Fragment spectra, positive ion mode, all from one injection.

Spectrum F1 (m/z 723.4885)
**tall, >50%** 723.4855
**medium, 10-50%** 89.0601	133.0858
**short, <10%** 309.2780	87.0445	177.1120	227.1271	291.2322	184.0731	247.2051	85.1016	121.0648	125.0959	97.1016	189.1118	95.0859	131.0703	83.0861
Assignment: Ion formula probably C35H72NaO13+. Another ion of the same compound would help confirm this. Estimated probability 0.67. Observed at 322 s.
Annotated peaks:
- 723.4855: C35H72NaO13+ precursor
- 291.2322: C19H31O2+
- 247.2051: C17H27O+
- 227.1271: C12H19O4+
- 189.1118: C9H17O4+
- 184.0731: C9H12O4+•
- 177.1120: C8H17O4+
- 131.0703: C6H11O3+
- 125.0959: C8H13O+
- 121.0648: C8H9O+
- 97.1016: C7H13+
- 95.0859: C7H11+
- 89.0601: C4H9O2+
- 87.0445: C4H7O2+
- 85.1016: C6H13+
- 83.0861: C6H11+

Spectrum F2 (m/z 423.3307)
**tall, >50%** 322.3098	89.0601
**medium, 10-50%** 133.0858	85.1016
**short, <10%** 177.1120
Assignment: Composition C22H47O7+; not identified further. Estimated probability 0.97. Observed at 315 s.
Annotated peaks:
- 177.1120: C8H17O4+
- 89.0601: C4H9O2+
- 85.1016: C6H13+

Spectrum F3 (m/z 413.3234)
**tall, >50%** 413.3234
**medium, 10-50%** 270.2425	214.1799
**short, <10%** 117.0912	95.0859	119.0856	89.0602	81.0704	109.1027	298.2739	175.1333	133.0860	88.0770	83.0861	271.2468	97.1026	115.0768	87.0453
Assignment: Composition C22H46NaO5+; not identified further. Another ion of the same compound would help confirm this. Observed at 350 s.

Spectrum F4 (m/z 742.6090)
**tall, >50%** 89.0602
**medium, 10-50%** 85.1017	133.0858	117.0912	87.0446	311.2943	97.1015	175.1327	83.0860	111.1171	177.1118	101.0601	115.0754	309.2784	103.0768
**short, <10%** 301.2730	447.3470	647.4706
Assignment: Small ions: 117.0912 C6H13O2+, 115.0754 C6H11O2+, 111.1171 C8H15+, 101.0601 C5H9O2+, 97.1015 C7H13+, 89.0602 C4H9O2+, 87.0446 C4H7O2+, 85.1017 C6H13+, 83.0860 C6H11+. Possible markers: 89.0602 (polyethylene glycol unit). Observed at 371 s.

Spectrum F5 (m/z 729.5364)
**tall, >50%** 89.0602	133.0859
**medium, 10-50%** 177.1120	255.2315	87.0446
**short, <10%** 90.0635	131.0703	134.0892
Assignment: Ion formula probably C37H77O13+. Estimated probability 0.82. Observed at 334 s.
Annotated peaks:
- 255.2315: C16H31O2+
- 177.1120: C8H17O4+
- 131.0703: C6H11O3+
- 89.0602: C4H9O2+
- 87.0446: C4H7O2+

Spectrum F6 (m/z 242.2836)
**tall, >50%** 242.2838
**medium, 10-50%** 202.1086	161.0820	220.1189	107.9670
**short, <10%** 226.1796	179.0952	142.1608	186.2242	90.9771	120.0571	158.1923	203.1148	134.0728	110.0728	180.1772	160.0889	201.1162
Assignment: Ion formula probably C16H36N+. Observed at 451 s.

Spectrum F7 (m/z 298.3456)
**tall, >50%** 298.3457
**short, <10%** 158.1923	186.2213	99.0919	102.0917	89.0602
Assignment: Ion formula probably C20H44N+. Observed at 360 s.

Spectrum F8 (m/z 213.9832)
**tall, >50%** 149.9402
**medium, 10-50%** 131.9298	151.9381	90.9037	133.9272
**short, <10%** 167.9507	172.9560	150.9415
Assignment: Likely inorganic or metal-containing ion. Estimated probability 0.80. Observed at 470 s.

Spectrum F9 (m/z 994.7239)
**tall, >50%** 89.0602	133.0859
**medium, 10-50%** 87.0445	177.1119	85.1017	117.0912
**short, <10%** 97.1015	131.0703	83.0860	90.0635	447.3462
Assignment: C49H104NO18+; most likely C49H100O18 as [M+NH4]+. No structure assigned. Estimated probability 0.82. Observed at 349 s.
Ranked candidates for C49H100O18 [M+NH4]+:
- CCCCCCCCCCCCCCCOCCOCCOCCOCCOCCOCCOCCOCCOCCOCCOCCOCCOCCOCCOCCOCCOCCO (44%)
- none of these (56%)
Annotated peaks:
- 447.3462: C28H47O4+
- 177.1119: C8H17O4+
- 131.0703: C6H11O3+
- 117.0912: C6H13O2+
- 97.1015: C7H13+
- 89.0602: C4H9O2+
- 87.0445: C4H7O2+
- 85.1017: C6H13+
- 83.0860: C6H11+

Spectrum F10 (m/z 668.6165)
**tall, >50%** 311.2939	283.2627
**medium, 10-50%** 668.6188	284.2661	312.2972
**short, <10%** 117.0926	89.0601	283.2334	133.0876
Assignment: Tentative formulas, best first: C41H82NO5+ (score 0.58, explains 41%). Assuming C41H82NO5+: assigned ions: 311.2939 C20H39O2+, 283.2627 C18H35O2+. Observed at 448 s.

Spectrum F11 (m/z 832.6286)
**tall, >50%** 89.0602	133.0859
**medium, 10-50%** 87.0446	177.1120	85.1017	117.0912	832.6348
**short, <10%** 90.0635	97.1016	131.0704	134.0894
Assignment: Small ions: 117.0912 C6H13O2+, 97.1016 C7H13+, 89.0602 C4H9O2+, 87.0446 C4H7O2+, 85.1017 C6H13+. Possible markers: 89.0602 (polyethylene glycol unit). Observed at 343 s.

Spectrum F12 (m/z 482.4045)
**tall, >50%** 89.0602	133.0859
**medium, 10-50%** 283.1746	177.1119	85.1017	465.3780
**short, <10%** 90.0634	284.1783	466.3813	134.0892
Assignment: C25H56NO7+; most likely C25H52O7 as [M+NH4]+. No structure assigned. Estimated probability 0.86. Observed at 340 s.
Ranked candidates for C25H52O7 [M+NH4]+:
- CCCCCCCCCCCCCOCCOCCOCCOCCOCCOCCO (27%)
- CCCCCCCCCCCC(C)OCCOCCOCCOCCOCCOCCO (in silico) (8%)
- none of these (65%)
Annotated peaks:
- 465.3780: C25H53O7+ (NH3 lost)
- 283.1746: C12H27O7+ (C13H29N lost)
- 85.1017: C6H13+

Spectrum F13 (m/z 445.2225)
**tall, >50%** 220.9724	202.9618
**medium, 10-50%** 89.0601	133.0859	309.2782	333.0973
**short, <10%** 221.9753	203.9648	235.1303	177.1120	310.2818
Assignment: [M+Na]+ of C20H38O7S, probably Docusate, CCCCC(CC)COC(=O)CC(C(=O)OCC(CC)CCCC)S(=O)(=O)O. Class: Fatty Acyls. Estimated probability 0.71. Observed at 324 s.
Ranked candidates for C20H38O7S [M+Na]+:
- Docusate, CCCCC(CC)COC(=O)CC(C(=O)OCC(CC)CCCC)S(=O)(=O)O (71%)
- 1,4-dioctoxy-1,4-dioxobutane-2-sulfonic acid, CCCCCCCCOC(=O)CC(C(=O)OCCCCCCCC)S(=O)(=O)O (6%)
- none of these (23%)
Annotated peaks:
- 333.0973: C12H22NaO7S+ (C8H16 lost)
- 235.1303: C12H20NaO3+
- 220.9724: C4H6NaO7S+
- 202.9618: C4H4NaO6S+
- 177.1120: C8H17O4+
- 89.0601: C4H9O2+

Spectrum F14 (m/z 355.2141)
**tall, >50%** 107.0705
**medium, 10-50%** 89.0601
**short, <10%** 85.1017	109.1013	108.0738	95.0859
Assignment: Tentatively 2-(2-dodecoxyethoxy)ethyl hydrogen sulfate, CCCCCCCCCCCCOCCOCCOS(=O)(=O)O or a related isomer (C16H34O6S, [M+H]+). Estimated probability 0.55. Observed at 318 s.
Ranked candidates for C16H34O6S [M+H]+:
- 2-(2-dodecoxyethoxy)ethyl hydrogen sulfate, CCCCCCCCCCCCOCCOCCOS(=O)(=O)O (55%)
- none of these (45%)
Annotated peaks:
- 109.1013: C8H13+
- 107.0705: C4H11O3+
- 95.0859: C7H11+
- 89.0601: C4H9O2+
- 85.1017: C6H13+

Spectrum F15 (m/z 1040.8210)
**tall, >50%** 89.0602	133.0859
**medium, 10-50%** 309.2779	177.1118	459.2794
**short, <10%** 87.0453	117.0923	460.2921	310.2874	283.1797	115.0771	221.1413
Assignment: Small ions: 89.0602 C4H9O2+. Possible markers: 89.0602 (polyethylene glycol unit). Observed at 431 s.

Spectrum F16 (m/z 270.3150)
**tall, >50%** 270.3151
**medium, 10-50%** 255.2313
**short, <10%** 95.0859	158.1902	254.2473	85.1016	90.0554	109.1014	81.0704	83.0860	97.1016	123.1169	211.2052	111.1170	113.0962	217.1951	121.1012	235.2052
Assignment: Composition C18H40N+; not identified further. This scan alone may not settle the call. Observed at 318 s.

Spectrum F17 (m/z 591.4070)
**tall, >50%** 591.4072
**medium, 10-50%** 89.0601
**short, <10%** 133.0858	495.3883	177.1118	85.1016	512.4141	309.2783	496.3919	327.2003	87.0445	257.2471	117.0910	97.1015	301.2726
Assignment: C29H60NaO10+; most likely C29H60O10 as [M+Na]+. No structure assigned. Another ion of the same compound would help confirm this. Estimated probability 0.90. Observed at 322 s.
Annotated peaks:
- 591.4072: C29H60NaO10+ precursor
- 495.3883: C26H55O8+ (C3H5NaO2 lost)
- 327.2003: C14H31O8+
- 309.2783: C20H37O2+
- 301.2726: C18H37O3+
- 257.2471: C16H33O2+
- 177.1118: C8H17O4+
- 117.0910: C6H13O2+
- 97.1015: C7H13+
- 89.0601: C4H9O2+
- 87.0445: C4H7O2+
- 85.1016: C6H13+

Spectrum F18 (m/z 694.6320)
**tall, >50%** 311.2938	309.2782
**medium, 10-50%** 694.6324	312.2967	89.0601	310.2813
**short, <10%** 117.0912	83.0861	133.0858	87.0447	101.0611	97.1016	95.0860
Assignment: Ion formula probably C43H84NO5+. Estimated probability 0.59. Observed at 462 s.
Ranked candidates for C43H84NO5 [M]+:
- CCCCCCCCC=CCCCCCCCC(=O)OCC[N+](C)(CCO)CCOC(=O)CCCCCCCCCCCCCCCCC (48%)
- none of these (52%)
Annotated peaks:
- 694.6324: C43H84NO5+ precursor
- 311.2938: C20H39O2+
- 309.2782: C20H37O2+
- 117.0912: C6H13O2+
- 97.1016: C7H13+
- 95.0860: C7H11+
- 87.0447: C4H7O2+
- 83.0861: C6H11+

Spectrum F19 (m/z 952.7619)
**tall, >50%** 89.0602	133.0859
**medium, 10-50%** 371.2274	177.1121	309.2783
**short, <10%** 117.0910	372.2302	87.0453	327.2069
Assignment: Small ions: 117.0910 C6H13O2+, 89.0602 C4H9O2+. Possible markers: 89.0602 (polyethylene glycol unit). Observed at 435 s.

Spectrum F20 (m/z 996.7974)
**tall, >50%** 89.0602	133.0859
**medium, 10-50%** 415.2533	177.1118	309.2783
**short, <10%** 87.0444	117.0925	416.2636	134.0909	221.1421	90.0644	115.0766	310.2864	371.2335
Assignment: Small ions: 89.0602 C4H9O2+, 87.0444 C4H7O2+. Possible markers: 89.0602 (polyethylene glycol unit). Observed at 433 s.

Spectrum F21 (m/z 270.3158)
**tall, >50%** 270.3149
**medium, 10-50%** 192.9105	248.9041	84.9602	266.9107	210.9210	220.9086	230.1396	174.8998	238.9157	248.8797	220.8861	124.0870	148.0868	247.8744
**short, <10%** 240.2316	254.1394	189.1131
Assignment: No confident match or formula. Observed at 470 s.

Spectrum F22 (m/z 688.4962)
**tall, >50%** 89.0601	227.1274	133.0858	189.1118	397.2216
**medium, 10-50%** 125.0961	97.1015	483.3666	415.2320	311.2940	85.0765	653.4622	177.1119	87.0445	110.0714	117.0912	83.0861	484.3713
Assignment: Ion formula probably C37H70NO10+. Observed at 360 s.
Annotated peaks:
- 653.4622: C37H65O9+ (H2O + NH3 lost)
- 483.3666: C28H51O6+
- 415.2320: C21H35O8+
- 311.2940: C20H39O2+
- 227.1274: C12H19O4+
- 189.1118: C9H17O4+
- 125.0961: C8H13O+
- 117.0912: C6H13O2+
- 97.1015: C7H13+
- 87.0445: C4H7O2+
- 83.0861: C6H11+

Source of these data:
Source given for the study: environmental samples
Instrument: Q Exactive
Extract: 50% ethanol swab
Material: surface swab
Setting: roommates apartment
Title: MS Human Habitat Group 4
